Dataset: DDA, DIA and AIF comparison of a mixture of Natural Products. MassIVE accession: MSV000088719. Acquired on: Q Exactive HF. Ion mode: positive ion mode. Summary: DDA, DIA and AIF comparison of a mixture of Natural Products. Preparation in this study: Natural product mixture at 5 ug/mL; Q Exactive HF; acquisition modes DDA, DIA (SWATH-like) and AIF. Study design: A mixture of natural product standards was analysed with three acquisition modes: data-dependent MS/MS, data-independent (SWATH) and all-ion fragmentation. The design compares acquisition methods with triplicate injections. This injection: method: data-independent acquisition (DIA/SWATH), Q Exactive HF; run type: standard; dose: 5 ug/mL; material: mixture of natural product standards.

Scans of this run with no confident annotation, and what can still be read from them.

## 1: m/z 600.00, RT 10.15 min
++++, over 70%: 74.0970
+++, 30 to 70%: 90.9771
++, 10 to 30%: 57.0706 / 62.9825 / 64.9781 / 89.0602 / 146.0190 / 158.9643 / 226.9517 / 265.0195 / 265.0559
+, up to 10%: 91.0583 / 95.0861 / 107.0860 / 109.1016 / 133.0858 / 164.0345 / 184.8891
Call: Low-mass fragments fit 133.0858 C6H13O3+, 109.1016 C8H13+, 107.0860 C8H11+, 95.0861 C7H11+, 89.0602 C4H9O2+, 74.0970 C4H12N+.

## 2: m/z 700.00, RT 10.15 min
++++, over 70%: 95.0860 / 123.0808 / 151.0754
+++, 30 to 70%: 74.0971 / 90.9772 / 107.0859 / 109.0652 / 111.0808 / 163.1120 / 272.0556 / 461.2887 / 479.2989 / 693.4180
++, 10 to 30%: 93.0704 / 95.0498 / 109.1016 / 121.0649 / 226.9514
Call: Low-mass fragments fit 163.1120 C11H15O+, 123.0808 C8H11O+, 121.0649 C8H9O+, 111.0808 C7H11O+, 109.1016 C8H13+, 109.0652 C7H9O+, 107.0859 C8H11+, 95.0860 C7H11+, 95.0498 C6H7O+, 93.0704 C7H9+, 74.0971 C4H12N+.

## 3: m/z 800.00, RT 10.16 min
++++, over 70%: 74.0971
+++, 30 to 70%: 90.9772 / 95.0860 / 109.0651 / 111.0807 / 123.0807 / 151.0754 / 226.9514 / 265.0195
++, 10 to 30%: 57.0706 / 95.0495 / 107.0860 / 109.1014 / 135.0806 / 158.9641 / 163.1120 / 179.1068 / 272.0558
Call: Low-mass fragments fit 163.1120 C11H15O+, 135.0806 C9H11O+, 123.0807 C8H11O+, 111.0807 C7H11O+, 109.1014 C8H13+, 109.0651 C7H9O+, 107.0860 C8H11+, 95.0860 C7H11+, 95.0495 C6H7O+, 74.0971 C4H12N+.

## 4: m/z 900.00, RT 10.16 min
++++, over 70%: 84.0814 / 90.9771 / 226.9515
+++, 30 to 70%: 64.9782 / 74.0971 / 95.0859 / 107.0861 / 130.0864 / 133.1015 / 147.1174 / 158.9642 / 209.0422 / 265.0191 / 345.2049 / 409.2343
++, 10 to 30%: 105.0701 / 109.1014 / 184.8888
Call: Low-mass fragments fit 147.1174 C11H15+, 133.1015 C10H13+, 130.0864 C6H12NO2+, 109.1014 C8H13+, 107.0861 C8H11+, 105.0701 C8H9+, 95.0859 C7H11+, 84.0814 C5H10N+.

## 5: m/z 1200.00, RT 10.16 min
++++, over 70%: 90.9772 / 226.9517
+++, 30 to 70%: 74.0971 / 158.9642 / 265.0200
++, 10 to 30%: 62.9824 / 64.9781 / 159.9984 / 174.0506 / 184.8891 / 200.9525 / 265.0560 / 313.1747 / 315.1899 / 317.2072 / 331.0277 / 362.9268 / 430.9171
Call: Low-mass fragments fit 74.0971 C4H12N+.

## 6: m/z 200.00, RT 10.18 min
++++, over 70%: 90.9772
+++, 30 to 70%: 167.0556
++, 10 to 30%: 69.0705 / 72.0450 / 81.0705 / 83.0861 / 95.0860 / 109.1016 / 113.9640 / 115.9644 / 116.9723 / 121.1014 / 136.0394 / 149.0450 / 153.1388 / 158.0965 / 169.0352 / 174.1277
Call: No confident match or formula.

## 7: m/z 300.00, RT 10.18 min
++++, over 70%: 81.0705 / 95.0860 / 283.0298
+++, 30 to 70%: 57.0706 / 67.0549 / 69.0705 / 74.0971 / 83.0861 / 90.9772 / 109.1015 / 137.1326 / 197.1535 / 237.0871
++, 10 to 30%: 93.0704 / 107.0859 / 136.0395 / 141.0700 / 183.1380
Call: Low-mass fragments fit 95.0860 C7H11+, 93.0704 C7H9+, 83.0861 C6H11+, 81.0705 C6H9+, 74.0971 C4H12N+, 69.0705 C5H9+, 67.0549 C5H7+.

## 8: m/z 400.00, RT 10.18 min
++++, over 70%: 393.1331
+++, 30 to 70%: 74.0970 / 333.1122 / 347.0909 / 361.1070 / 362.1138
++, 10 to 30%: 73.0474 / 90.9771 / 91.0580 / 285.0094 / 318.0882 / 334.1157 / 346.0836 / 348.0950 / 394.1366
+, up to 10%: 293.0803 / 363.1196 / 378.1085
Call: Low-mass fragments fit 74.0970 C4H12N+.

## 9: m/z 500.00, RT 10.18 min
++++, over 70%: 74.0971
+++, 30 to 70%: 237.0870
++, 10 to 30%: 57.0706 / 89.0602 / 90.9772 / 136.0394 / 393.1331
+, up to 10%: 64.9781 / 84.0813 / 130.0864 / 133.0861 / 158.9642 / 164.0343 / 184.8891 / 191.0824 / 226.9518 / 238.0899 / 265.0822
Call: Low-mass fragments fit 133.0861 C6H13O3+, 89.0602 C4H9O2+, 84.0813 C5H10N+, 74.0971 C4H12N+.

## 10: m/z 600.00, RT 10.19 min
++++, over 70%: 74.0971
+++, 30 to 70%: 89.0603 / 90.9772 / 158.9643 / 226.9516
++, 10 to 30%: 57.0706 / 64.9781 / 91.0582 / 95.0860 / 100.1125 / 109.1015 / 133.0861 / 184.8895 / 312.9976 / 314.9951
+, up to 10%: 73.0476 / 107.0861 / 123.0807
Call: Low-mass fragments fit 133.0861 C6H13O3+, 123.0807 C8H11O+, 109.1015 C8H13+, 107.0861 C8H11+, 100.1125 C6H14N+, 95.0860 C7H11+, 89.0603 C4H9O2+, 74.0971 C4H12N+.

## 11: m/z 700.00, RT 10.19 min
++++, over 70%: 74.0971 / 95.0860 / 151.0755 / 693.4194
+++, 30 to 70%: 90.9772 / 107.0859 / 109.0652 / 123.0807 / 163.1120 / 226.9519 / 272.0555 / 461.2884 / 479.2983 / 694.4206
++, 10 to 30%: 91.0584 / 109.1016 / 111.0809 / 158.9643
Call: Low-mass fragments fit 163.1120 C11H15O+, 123.0807 C8H11O+, 111.0809 C7H11O+, 109.1016 C8H13+, 109.0652 C7H9O+, 107.0859 C8H11+, 95.0860 C7H11+, 74.0971 C4H12N+.

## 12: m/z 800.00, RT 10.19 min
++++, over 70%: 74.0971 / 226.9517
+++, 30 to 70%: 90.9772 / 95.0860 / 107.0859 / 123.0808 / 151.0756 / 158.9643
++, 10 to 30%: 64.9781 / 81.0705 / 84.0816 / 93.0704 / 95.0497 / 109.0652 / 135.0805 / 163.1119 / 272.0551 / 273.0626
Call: Low-mass fragments fit 163.1119 C11H15O+, 151.0756 C9H11O2+, 135.0805 C9H11O+, 123.0808 C8H11O+, 109.0652 C7H9O+, 107.0859 C8H11+, 95.0860 C7H11+, 95.0497 C6H7O+, 93.0704 C7H9+, 81.0705 C6H9+, 74.0971 C4H12N+.

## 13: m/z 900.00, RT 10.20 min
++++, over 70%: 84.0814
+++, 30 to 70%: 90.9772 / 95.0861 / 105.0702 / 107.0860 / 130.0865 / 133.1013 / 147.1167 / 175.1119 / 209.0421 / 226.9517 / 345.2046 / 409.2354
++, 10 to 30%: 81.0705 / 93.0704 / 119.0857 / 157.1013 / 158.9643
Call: Low-mass fragments fit 157.1013 C12H13+, 147.1167 C11H15+, 133.1013 C10H13+, 130.0865 C6H12NO2+, 119.0857 C9H11+, 107.0860 C8H11+, 105.0702 C8H9+, 95.0861 C7H11+, 93.0704 C7H9+, 84.0814 C5H10N+, 81.0705 C6H9+.

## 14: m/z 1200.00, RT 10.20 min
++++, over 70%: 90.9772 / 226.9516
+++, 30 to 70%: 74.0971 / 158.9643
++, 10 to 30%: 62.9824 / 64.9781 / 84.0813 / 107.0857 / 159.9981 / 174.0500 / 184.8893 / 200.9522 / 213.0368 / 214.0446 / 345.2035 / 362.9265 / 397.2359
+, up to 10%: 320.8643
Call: Low-mass fragments fit 107.0857 C8H11+, 84.0813 C5H10N+, 74.0971 C4H12N+.

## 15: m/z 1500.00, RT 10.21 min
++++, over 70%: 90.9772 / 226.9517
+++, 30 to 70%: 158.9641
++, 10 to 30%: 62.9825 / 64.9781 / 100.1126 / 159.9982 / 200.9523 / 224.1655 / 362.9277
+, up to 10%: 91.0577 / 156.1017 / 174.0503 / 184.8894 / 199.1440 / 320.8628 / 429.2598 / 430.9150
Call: Low-mass fragments fit 100.1126 C6H14N+.

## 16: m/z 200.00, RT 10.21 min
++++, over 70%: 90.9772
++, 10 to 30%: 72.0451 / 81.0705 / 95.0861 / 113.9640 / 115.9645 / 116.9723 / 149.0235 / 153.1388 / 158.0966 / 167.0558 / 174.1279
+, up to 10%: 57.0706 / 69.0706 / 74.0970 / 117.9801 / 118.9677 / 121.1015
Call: No confident match or formula.

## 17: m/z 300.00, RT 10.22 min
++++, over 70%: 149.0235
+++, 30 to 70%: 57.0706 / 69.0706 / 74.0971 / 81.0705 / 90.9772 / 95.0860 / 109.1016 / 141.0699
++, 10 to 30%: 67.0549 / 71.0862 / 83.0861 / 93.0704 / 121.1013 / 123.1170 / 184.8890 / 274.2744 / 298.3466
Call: Low-mass fragments fit 95.0860 C7H11+, 93.0704 C7H9+, 83.0861 C6H11+, 81.0705 C6H9+, 74.0971 C4H12N+, 71.0862 C5H11+, 67.0549 C5H7+.

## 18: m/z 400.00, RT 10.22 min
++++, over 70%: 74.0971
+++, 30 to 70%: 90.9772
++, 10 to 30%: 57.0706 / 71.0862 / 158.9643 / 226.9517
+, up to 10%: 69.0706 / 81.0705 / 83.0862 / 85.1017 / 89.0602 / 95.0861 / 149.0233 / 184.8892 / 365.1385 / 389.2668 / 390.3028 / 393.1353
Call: Low-mass fragments fit 95.0861 C7H11+, 89.0602 C4H9O2+, 85.1017 C6H13+, 83.0862 C6H11+, 81.0705 C6H9+, 74.0971 C4H12N+.

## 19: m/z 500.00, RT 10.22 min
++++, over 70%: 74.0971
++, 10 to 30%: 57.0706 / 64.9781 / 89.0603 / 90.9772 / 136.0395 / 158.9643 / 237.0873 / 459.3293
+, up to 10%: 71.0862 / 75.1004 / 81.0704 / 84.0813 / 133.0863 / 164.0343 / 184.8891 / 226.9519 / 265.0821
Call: Low-mass fragments fit 133.0863 C6H13O3+, 89.0603 C4H9O2+, 84.0813 C5H10N+, 74.0971 C4H12N+, 71.0862 C5H11+.

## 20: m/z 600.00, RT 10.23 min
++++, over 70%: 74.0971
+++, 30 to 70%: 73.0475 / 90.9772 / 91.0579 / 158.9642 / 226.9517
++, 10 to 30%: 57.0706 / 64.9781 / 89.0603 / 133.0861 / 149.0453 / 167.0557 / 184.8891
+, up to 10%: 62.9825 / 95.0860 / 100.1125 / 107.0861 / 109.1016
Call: Low-mass fragments fit 133.0861 C6H13O3+, 109.1016 C8H13+, 107.0861 C8H11+, 100.1125 C6H14N+, 95.0860 C7H11+, 89.0603 C4H9O2+, 74.0971 C4H12N+.

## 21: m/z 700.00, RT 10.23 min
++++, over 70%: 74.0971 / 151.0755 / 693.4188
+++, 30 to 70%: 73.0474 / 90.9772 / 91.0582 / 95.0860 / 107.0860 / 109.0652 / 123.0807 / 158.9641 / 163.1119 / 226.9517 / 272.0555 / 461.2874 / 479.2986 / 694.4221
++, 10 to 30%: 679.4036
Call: Low-mass fragments fit 163.1119 C11H15O+, 123.0807 C8H11O+, 109.0652 C7H9O+, 107.0860 C8H11+, 95.0860 C7H11+, 74.0971 C4H12N+.

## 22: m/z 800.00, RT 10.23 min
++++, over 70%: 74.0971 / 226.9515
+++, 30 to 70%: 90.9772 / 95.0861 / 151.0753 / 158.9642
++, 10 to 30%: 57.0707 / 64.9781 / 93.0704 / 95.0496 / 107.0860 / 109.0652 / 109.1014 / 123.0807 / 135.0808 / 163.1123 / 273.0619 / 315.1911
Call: Low-mass fragments fit 163.1123 C11H15O+, 135.0808 C9H11O+, 123.0807 C8H11O+, 109.1014 C8H13+, 109.0652 C7H9O+, 107.0860 C8H11+, 95.0861 C7H11+, 95.0496 C6H7O+, 93.0704 C7H9+, 74.0971 C4H12N+.

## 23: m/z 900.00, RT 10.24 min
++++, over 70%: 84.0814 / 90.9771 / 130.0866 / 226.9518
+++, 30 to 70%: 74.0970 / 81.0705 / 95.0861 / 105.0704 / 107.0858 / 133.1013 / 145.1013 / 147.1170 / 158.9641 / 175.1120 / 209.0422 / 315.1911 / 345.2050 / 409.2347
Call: Low-mass fragments fit 147.1170 C11H15+, 145.1013 C11H13+, 133.1013 C10H13+, 130.0866 C6H12NO2+, 107.0858 C8H11+, 105.0704 C8H9+, 95.0861 C7H11+, 84.0814 C5H10N+, 81.0705 C6H9+, 74.0970 C4H12N+.

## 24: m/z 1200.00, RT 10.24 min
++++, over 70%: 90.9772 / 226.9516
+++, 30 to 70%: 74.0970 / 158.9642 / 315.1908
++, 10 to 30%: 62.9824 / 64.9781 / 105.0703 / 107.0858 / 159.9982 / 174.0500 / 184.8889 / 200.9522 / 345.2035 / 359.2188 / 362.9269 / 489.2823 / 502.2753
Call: Low-mass fragments fit 107.0858 C8H11+, 105.0703 C8H9+, 74.0970 C4H12N+.

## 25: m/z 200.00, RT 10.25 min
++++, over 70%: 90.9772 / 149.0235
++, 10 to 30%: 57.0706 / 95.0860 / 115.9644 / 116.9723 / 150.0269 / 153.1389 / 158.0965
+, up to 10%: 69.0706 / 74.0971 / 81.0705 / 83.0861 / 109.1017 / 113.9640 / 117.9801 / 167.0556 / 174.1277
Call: No confident match or formula.
